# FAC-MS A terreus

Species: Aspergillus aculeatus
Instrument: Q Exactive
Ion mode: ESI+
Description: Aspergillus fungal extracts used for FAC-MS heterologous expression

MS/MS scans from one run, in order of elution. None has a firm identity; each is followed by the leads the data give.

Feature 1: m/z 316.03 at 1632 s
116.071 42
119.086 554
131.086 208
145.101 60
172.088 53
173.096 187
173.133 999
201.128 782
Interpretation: Not annotated.

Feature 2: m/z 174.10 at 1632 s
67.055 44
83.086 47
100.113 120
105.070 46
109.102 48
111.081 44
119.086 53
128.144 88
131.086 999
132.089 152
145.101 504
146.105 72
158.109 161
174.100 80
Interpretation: Fragments with one fitting formula: 100.113 C6H14N+.

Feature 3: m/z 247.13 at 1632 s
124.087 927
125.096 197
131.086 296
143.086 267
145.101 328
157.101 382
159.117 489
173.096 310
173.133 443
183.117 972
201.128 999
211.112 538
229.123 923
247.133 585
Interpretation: Fragments with one fitting formula: 124.087 C6H10N3+.
